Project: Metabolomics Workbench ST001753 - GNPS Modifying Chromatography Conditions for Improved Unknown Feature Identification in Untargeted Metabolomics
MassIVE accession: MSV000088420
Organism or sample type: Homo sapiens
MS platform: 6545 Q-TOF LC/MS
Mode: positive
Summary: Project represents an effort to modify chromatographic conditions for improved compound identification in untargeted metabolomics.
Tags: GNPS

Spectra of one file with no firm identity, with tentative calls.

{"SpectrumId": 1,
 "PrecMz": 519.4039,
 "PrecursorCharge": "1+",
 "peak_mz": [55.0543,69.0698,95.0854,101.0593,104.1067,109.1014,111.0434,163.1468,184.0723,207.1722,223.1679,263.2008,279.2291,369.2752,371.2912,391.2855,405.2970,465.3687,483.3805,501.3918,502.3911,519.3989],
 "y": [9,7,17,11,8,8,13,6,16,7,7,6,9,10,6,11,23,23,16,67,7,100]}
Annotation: Neutral losses: H2O to 501.3918, 2 H2O to 483.3805. Small ions: 109.1014 C8H13+, 104.1067 C5H14NO+, 101.0593 C5H9O2+, 95.0854 C7H11+, 69.0698 C5H9+, 55.0543 C4H7+.

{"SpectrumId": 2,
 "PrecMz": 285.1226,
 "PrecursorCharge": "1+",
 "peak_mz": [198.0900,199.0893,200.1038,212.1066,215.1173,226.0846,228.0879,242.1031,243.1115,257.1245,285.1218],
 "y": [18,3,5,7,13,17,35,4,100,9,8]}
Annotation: Likely formula C16H16N2O3 ([M+H]+, ion C16H17N2O3+).
Annotated peaks: 198.0900 C13H12NO+ (loss of C3H5NO2) | 212.1066 C14H14NO+ (loss of C2H3NO2) | 215.1173 C13H15N2O+ (loss of C3H2O2) | 228.0879 C13H12N2O2+• | 243.1115 C14H15N2O2+ (loss of C2H2O) | 285.1218 C16H17N2O3+ (precursor)

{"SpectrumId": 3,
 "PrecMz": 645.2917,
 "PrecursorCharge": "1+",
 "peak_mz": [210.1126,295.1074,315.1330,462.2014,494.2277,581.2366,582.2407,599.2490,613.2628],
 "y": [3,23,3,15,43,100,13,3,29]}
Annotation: Ion formula probably C35H41N4O8+. Likely class: Tetrapyrroles and derivatives.
Annotated peaks: 295.1074 C17H15N2O3+ | 462.2014 C26H28N3O5+ | 494.2277 C27H32N3O6+ | 581.2366 C33H33N4O6+ (loss of C2H8O2) | 613.2628 C34H37N4O7+ (loss of CH4O)

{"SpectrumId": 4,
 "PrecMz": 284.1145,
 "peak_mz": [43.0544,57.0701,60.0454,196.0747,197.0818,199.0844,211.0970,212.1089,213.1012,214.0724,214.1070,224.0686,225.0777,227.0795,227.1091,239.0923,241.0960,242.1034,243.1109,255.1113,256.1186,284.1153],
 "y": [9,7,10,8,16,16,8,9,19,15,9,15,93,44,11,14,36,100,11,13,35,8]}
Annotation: Neutral losses: CO to 256.1186, C2H2O to 242.1034, CH3NO to 239.0923. Small ions: 57.0701 C4H9+, 43.0544 C3H7+.

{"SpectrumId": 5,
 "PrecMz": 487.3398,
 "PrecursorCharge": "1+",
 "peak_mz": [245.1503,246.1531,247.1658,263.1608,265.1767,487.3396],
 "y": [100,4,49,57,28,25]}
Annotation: Ion formula probably C28H48NaO5+.
Annotated peaks: 245.1503 C14H22NaO2+ | 247.1658 C14H24NaO2+ | 263.1608 C14H24NaO3+ | 265.1767 C14H26NaO3+ | 487.3396 C28H48NaO5+ (precursor)

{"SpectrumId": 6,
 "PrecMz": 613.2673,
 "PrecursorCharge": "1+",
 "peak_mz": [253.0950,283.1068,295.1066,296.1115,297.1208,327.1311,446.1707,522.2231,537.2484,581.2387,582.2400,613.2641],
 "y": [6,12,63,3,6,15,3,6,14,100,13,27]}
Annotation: Likely formula C34H36N4O7 ([M+H]+, ion C34H37N4O7+).
Annotated peaks: 283.1068 C16H15N2O3+ | 295.1066 C17H15N2O3+ | 327.1311 C15H21NO7+• | 522.2231 C28H32N3O7+ (loss of C6H5N) | 537.2484 C32H33N4O4+ (loss of C2H4O3) | 581.2387 C33H33N4O6+ (loss of CH4O) | 613.2641 C34H37N4O7+ (precursor)

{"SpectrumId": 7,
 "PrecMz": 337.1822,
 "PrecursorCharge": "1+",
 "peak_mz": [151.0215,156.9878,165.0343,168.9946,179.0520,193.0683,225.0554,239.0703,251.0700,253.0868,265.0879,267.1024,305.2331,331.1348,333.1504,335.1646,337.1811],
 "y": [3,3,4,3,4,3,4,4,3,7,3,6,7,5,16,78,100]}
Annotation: Reads as iron adduct ion (FeC18H33O2+).

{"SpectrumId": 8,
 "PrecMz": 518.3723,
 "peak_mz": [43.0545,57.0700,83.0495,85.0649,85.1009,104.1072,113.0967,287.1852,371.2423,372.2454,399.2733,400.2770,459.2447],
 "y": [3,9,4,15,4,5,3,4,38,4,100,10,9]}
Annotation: Small ions: 104.1072 C5H14NO+, 85.0649 C5H9O+, 57.0700 C4H9+.

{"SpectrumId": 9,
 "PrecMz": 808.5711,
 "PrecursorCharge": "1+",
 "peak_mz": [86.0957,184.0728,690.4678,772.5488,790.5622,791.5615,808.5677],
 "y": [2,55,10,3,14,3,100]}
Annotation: Likely formula C42H82NO11P ([M+H]+, ion C42H83NO11P+).
Ranked candidates for C42H82NO11P [M+H]+: CCCCCCCCCCCCCCCC(=O)OCC(COP(=O)([O-])OCC[N+](C)(C)C)OC(=O)CCCCCCCC1OOC(CCCCCCCC)O1: 44% | something else: 56%
Annotated peaks: 184.0728 C5H15NO4P+ | 690.4678 C36H69NO9P+ | 772.5488 C42H79NO9P+ (loss of 2 H2O) | 808.5677 C42H83NO11P+ (precursor)

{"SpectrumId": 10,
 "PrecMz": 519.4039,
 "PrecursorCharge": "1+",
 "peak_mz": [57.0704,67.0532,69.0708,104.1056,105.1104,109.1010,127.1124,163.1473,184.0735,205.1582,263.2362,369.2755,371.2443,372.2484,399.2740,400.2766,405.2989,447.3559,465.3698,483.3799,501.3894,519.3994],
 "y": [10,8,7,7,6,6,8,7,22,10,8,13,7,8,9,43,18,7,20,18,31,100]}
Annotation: Neutral losses: 3 H2O to 465.3698. Small ions: 163.1473 C12H19+, 109.1010 C8H13+, 57.0704 C4H9+.

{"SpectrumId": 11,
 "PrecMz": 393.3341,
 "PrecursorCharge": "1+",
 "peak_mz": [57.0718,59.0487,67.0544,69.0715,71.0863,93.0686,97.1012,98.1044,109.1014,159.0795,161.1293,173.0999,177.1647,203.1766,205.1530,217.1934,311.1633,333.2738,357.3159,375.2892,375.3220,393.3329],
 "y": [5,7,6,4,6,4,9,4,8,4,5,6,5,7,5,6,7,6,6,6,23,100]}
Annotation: Neutral losses: H2O to 375.3220. Small ions: 109.1014 C8H13+, 97.1012 C7H13+, 67.0544 C5H7+, 59.0487 C3H7O+. Tentative formulas, best first: C23H46NaO3+ 0.17.

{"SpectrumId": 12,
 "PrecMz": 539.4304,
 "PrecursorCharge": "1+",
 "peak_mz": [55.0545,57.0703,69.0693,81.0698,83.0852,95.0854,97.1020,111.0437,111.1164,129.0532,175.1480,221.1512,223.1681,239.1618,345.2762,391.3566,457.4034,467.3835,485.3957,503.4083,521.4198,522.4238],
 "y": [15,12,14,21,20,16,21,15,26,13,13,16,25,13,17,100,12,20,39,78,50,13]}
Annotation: Likely formula C32H58O6 ([M+H]+, ion C32H59O6+).
Annotated peaks: 55.0545 C4H7+ | 57.0703 C4H9+ | 69.0693 C5H9+ | 81.0698 C6H9+ | 83.0852 C6H11+ | 95.0854 C7H11+ | 111.0437 C6H7O2+ | 111.1164 C8H15+ | 175.1480 C13H19+ | 223.1681 C14H23O2+ | 391.3566 C26H47O2+ | 457.4034 C31H53O2+ (loss of CH6O4) | 485.3957 C32H53O3+ (loss of 3 H2O) | 503.4083 C32H55O4+ (loss of 2 H2O) | 521.4198 C32H57O5+ (loss of H2O)

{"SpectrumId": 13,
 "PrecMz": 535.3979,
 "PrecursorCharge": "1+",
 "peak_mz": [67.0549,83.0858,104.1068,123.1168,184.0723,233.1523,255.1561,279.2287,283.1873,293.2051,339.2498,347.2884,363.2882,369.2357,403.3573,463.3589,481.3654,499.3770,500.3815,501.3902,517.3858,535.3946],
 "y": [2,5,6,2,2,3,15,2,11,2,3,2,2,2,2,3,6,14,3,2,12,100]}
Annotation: Neutral losses: H2O to 517.3858, 2 H2O to 499.3770, 3 H2O to 481.3654. Small ions: 123.1168 C9H15+, 104.1068 C5H14NO+, 83.0858 C6H11+. Possible markers: 104.1068 (choline).

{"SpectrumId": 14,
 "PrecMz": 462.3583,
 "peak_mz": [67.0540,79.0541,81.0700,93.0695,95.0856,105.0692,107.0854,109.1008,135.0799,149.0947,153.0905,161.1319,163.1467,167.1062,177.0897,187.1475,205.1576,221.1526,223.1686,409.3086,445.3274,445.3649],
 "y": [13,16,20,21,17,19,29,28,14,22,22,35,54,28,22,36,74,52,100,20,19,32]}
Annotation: Ion formula probably C28H48NO4+.
Annotated peaks: 67.0540 C5H7+ | 79.0541 C6H7+ | 81.0700 C6H9+ | 93.0695 C7H9+ | 95.0856 C7H11+ | 105.0692 C8H9+ | 107.0854 C8H11+ | 109.1008 C8H13+ | 135.0799 C9H11O+ | 153.0905 C9H13O2+ | 161.1319 C12H17+ | 167.1062 C10H15O2+ | 177.0897 C11H13O2+ | 187.1475 C14H19+ | 205.1576 C14H21O+ | 221.1526 C14H21O2+ | 223.1686 C14H23O2+ | 409.3086 C28H41O2+ (loss of 2 H2O + NH3)

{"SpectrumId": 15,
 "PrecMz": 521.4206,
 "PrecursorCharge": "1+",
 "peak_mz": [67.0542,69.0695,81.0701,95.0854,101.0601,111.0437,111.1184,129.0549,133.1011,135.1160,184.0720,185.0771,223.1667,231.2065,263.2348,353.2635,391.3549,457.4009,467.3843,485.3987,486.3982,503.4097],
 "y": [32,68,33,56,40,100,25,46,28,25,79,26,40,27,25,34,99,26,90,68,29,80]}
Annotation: Neutral losses: H2O to 503.4097, 2 H2O to 485.3987. Small ions: 135.1160 C10H15+, 133.1011 C10H13+, 129.0549 C6H9O3+, 111.0437 C6H7O2+, 101.0601 C5H9O2+, 95.0854 C7H11+, 81.0701 C6H9+, 69.0695 C5H9+, 67.0542 C5H7+.

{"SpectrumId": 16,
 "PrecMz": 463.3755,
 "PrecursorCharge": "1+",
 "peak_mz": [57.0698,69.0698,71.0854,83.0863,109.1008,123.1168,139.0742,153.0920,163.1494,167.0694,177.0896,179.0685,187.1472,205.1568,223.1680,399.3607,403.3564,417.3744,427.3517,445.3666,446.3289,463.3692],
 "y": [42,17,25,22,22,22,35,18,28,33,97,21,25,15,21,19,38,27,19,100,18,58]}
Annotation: Small ions: 123.1168 C9H15+, 109.1008 C8H13+, 71.0854 C5H11+, 69.0698 C5H9+, 57.0698 C4H9+.

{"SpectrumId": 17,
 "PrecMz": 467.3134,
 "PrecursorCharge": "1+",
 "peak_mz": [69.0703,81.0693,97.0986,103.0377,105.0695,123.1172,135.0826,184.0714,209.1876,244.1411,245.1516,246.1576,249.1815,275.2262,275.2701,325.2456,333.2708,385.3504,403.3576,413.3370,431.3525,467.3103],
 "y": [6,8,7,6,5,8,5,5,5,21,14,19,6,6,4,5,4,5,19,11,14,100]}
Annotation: Small ions: 123.1172 C9H15+, 105.0695 C8H9+, 81.0693 C6H9+, 69.0703 C5H9+.

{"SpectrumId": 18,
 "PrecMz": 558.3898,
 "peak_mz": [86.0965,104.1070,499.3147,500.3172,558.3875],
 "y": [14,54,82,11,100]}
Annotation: Likely formula C28H58NO6P ([M+Na]+, ion C28H58NNaO6P+). Likely class: Glycerophospholipids.
Annotated peaks: 86.0965 C5H12N+ | 104.1070 C5H14NO+ | 499.3147 C25H49NaO6P+ (loss of C3H9N) | 558.3875 C28H58NNaO6P+ (precursor)

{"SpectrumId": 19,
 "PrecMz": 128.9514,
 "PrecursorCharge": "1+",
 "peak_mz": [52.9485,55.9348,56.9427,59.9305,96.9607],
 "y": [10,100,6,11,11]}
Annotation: Likely inorganic or metal-containing ion.

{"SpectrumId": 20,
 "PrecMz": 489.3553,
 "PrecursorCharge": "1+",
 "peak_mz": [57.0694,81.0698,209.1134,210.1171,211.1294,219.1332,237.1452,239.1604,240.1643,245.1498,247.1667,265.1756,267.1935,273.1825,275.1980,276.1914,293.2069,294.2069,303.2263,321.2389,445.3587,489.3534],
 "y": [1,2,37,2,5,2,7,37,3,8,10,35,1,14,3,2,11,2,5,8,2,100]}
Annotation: Small ions: 81.0698 C6H9+. Tentative formulas, best first: C28H50NaO5+ 0.12.

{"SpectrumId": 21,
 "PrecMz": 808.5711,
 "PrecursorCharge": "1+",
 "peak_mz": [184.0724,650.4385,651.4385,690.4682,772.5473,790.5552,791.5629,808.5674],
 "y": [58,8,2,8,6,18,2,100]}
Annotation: Likely formula C42H82NO11P ([M+H]+, ion C42H83NO11P+). Likely class: Glycerophospholipids.
Ranked candidates for C42H82NO11P [M+H]+: CCCCCCCCCCCCCCCC(=O)OCC(COP(=O)([O-])OCC[N+](C)(C)C)OC(=O)CCCCCCCC1OOC(CCCCCCCC)O1: 44% | something else: 56%
Annotated peaks: 184.0724 C5H15NO4P+ | 650.4385 C33H65NO9P+ | 690.4682 C36H69NO9P+ | 772.5473 C42H79NO9P+ (loss of 2 H2O) | 790.5552 C42H81NO10P+ (loss of H2O) | 808.5674 C42H83NO11P+ (precursor)

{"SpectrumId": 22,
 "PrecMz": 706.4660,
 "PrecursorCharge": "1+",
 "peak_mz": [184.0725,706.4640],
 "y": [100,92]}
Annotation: Composition C36H69NO10P+; not identified further.
Annotated peaks: 184.0725 C5H15NO4P+ | 706.4640 C36H69NO10P+ (precursor)
